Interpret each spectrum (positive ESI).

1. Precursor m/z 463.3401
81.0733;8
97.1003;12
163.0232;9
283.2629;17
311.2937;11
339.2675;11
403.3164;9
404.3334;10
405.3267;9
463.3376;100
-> Best ion formula, uncertain: C26H48NaO5+. Another ion of the same compound would help confirm this. RT 477 s.

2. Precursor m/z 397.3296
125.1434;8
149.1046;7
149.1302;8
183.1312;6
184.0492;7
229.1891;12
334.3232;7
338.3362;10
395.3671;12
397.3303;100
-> Best ion formula, uncertain: C22H46NaO4+. Another ion of the same compound would help confirm this. RT 478 s.

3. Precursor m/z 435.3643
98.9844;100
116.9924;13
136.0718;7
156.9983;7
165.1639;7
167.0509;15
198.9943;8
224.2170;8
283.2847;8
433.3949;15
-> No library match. Formula: undetermined. Fragments with one fitting formula: 165.1639 C12H21+. RT 478 s.

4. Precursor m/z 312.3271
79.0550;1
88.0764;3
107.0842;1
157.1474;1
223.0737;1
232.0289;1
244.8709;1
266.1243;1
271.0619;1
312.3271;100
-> The ion is C20H42NO+. This scan alone may not settle the call. RT 482 s.

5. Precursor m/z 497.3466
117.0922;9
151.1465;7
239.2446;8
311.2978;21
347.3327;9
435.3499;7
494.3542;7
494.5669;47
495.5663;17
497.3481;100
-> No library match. Formula: undetermined. RT 482 s.

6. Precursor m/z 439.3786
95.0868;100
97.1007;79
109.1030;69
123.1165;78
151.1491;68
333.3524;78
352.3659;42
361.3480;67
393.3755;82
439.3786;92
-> Best ion formula, uncertain: C27H51O4+. RT 485 s.

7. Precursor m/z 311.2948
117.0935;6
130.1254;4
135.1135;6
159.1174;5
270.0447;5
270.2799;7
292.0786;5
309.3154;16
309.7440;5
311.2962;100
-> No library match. Formula: undetermined. RT 485 s.

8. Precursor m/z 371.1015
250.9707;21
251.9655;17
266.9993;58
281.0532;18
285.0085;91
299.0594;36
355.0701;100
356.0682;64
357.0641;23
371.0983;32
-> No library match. Formula: undetermined. RT 487 s.

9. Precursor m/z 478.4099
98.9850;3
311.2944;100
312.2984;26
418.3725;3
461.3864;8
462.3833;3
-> The ion is C26H56NO6+. Much of the strong signal is not assigned to this ion. RT 489 s.

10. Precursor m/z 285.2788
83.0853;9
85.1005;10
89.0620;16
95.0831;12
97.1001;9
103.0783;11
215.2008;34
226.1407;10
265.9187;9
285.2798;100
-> [M+H]+ of C18H36O2; a weak lead is ethyl hexadecanoate, CCCCCCCCCCCCCCCC(=O)OCC or something close to it. RT 489 s.

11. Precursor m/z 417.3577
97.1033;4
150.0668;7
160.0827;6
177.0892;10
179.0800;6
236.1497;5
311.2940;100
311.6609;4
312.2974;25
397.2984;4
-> Best ion formula, uncertain: C24H49O5+. This scan alone may not settle the call. RT 491 s.
Ranked candidates for C24H48O5 [M+H]+: 2-[2-(2-hydroxyethoxy)ethoxy]ethyl octadecanoate, CCCCCCCCCCCCCCCCCC(=O)OCCOCCOCCO (18%); 2-[2-(2-hydroxyethoxy)ethoxy]ethyl 16-methylheptadecanoate, CC(C)CCCCCCCCCCCCCCC(=O)OCCOCCOCCO (16%); not listed (66%)
Peak formulas, by exact mass: 311.2940 = C20H39O2+

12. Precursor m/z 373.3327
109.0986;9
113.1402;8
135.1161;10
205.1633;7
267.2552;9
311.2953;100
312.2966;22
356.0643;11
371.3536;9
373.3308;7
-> Best ion formula, uncertain: C22H45O4+. RT 492 s.
Ranked candidates for C22H44O4 [M+H]+: 2-(2-hydroxyethoxy)ethyl octadecanoate, CCCCCCCCCCCCCCCCCC(=O)OCCOCCO (38%); 2-(2-hydroxyethoxy)ethyl 16-methylheptadecanoate, CC(C)CCCCCCCCCCCCCCC(=O)OCCOCCO (7%); not listed (55%)
Peak formulas, by exact mass: 135.1161 = C10H15+; 311.2953 = C20H39O2+ (C2H6O2 lost); 373.3308 = C22H45O4+ (precursor)

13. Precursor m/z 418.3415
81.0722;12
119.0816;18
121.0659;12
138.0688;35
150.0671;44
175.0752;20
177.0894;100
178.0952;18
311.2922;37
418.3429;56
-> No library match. Ranked ion formulas (unconfirmed): C25H44N3O2+, score 0.26. RT 492 s.

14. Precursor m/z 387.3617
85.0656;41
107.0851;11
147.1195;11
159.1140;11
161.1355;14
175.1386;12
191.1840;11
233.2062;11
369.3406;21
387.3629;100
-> The ion is C27H47O+. This scan alone may not settle the call. RT 496 s.

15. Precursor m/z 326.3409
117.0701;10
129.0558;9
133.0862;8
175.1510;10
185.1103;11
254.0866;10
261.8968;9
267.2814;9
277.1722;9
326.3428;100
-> Best ion formula, uncertain: C21H44NO+. This scan alone may not settle the call. RT 497 s.

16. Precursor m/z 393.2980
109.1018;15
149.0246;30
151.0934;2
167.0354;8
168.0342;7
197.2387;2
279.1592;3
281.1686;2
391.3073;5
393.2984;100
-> Best ion formula, uncertain: C24H41O4+. This scan alone may not settle the call. RT 499 s.

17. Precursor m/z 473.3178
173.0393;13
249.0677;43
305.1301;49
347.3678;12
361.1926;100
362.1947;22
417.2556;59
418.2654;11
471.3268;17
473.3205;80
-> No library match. Formula: undetermined. Mass differences fit C4H8 to 417.2556. RT 500 s.

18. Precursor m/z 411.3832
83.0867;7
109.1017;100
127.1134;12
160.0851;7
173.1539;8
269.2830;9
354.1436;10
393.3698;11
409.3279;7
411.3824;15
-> Best ion formula, uncertain: C26H51O3+. RT 500 s.
Ranked candidates for C26H50O3 [M+H]+: 4-(oxolan-2-yl)butan-2-yl octadecanoate, CCCCCCCCCCCCCCCCCC(=O)OC(C)CCC1CCCO1 (14%); octyl (Z,12R)-12-hydroxyoctadec-9-enoate, CCCCCCCCOC(=O)CCCCCCCC=CCC(O)CCCCCC (5%); 6-(oxiran-2-yl)hexyl octadecanoate, CCCCCCCCCCCCCCCCCC(=O)OCCCCCCC1CO1 (4%); not listed (77%)
Peak formulas, by exact mass: 109.1017 = C8H13+; 173.1539 = C10H21O2+; 269.2830 = C18H37O+; 393.3698 = C26H49O2+ (H2O lost); 411.3824 = C26H51O3+ (precursor)

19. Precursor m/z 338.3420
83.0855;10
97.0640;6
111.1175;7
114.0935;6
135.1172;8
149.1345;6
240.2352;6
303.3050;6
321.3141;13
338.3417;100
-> A weak lead: FA 22:1 amide, C22H43NO, [M+H]+. RT 500 s.
Peak formulas, by exact mass: 83.0855 = C6H11+; 97.0640 = C6H9O+; 111.1175 = C8H15+; 135.1172 = C10H15+; 303.3050 = C22H39+ (H2O + NH3 lost); 321.3141 = C22H41O+ (NH3 lost); 338.3417 = C22H44NO+ (precursor)

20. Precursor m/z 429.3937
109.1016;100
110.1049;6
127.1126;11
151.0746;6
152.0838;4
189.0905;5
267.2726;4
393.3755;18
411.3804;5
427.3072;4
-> The ion is C26H53O4+. This scan alone may not settle the call. RT 501 s.
Peak formulas, by exact mass: 109.1016 = C8H13+; 411.3804 = C26H51O3+ (H2O lost)

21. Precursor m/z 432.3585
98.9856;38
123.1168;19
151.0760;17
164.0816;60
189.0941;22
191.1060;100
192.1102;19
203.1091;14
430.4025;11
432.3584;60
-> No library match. Formula: undetermined. Fragments with one fitting formula: 151.0760 C9H11O2+, 123.1168 C9H15+. RT 503 s.

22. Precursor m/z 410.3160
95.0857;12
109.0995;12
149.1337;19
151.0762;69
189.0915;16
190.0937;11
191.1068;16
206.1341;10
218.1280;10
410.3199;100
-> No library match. Formula: undetermined. Fragments with one fitting formula: 95.0857 C7H11+. RT 506 s.

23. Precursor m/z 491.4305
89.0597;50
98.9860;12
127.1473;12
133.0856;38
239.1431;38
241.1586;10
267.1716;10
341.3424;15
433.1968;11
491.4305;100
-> C28H59O6+; most likely C28H58O6 as [M+H]+. No structure assigned. RT 509 s.

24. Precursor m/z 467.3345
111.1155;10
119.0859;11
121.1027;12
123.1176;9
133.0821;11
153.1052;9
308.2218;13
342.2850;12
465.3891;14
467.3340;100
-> Best ion formula, uncertain: C25H48NaO6+. Another ion of the same compound would help confirm this. RT 509 s.

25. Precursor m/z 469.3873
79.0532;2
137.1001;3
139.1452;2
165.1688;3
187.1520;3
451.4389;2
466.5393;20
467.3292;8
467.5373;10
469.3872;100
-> Best ion formula, uncertain: C26H54NaO5+. Another ion of the same compound would help confirm this. RT 510 s.

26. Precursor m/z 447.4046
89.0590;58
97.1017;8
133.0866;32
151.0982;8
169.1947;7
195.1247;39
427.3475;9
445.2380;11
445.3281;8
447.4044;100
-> [M+H]+ of C26H54O5; a weak lead is 2-[2-[2-(2-octadecoxyethoxy)ethoxy]ethoxy]ethanol, CCCCCCCCCCCCCCCCCCOCCOCCOCCOCCO or something close to it. This scan alone may not settle the call. RT 511 s.
Ranked candidates for C26H54O5 [M+H]+: 2-[2-[2-(2-octadecoxyethoxy)ethoxy]ethoxy]ethanol, CCCCCCCCCCCCCCCCCCOCCOCCOCCOCCO (63%); not listed (37%)
Peak formulas, by exact mass: 97.1017 = C7H13+; 169.1947 = C12H25+; 447.4044 = C26H55O5+ (precursor)

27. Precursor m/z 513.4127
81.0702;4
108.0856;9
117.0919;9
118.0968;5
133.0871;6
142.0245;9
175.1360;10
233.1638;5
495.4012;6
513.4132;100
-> Best ion formula, uncertain: C28H58NaO6+. Another ion of the same compound would help confirm this. RT 511 s.

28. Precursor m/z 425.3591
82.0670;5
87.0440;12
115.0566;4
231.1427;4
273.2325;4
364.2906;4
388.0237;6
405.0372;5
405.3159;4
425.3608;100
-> Best ion formula, uncertain: C24H50NaO4+. Another ion of the same compound would help confirm this. RT 512 s.

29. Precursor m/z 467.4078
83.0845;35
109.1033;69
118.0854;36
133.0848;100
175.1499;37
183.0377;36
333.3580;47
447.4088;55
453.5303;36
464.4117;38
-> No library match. Formula: undetermined. Fragments with one fitting formula: 118.0854 C5H12NO2+, 83.0845 C6H11+. RT 512 s.

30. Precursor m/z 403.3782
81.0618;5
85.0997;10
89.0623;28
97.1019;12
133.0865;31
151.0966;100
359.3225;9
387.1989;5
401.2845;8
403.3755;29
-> [M+H]+ of C24H50O4; a weak lead is 2-[2-(2-octadecoxyethoxy)ethoxy]ethanol, CCCCCCCCCCCCCCCCCCOCCOCCOCCO or something close to it. RT 512 s.
Ranked candidates for C24H50O4 [M+H]+: 2-[2-(2-octadecoxyethoxy)ethoxy]ethanol, CCCCCCCCCCCCCCCCCCOCCOCCOCCO (41%); not listed (59%)
Peak formulas, by exact mass: 97.1019 = C7H13+; 151.0966 = C6H15O4+; 403.3755 = C24H51O4+ (precursor)

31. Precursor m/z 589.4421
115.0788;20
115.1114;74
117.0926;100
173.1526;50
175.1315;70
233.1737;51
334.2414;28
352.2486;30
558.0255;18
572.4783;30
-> Best ion formula, uncertain: C36H61O6+. This scan alone may not settle the call. Much of the strong signal is not assigned to this ion. RT 513 s.

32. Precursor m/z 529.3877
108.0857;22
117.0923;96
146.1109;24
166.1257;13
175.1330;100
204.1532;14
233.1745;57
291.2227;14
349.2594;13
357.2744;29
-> Best ion formula, uncertain: C33H53O5+. RT 514 s.

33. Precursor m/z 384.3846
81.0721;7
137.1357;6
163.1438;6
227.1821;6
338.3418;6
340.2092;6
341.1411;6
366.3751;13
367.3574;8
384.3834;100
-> Best ion formula, uncertain: C24H50NO2+. RT 516 s.

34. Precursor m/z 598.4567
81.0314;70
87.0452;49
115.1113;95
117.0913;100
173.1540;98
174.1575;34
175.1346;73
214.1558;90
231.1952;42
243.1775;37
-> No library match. Formula: undetermined. Fragments with one fitting formula: 173.1540 C10H21O2+, 117.0913 C6H13O2+. RT 516 s.

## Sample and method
Organism: Homo sapiens
Acquired on: maXis impact HD
Preparation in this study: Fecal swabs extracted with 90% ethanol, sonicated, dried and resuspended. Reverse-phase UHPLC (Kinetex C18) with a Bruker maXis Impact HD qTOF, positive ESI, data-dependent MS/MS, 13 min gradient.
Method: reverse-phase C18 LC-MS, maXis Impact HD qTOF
Material: stool (fecal swab)
Extract: 90% ethanol-water
Title: American Gut Phase 1 - Metabolomics
Keywords: human, stool, fecal, metabolome
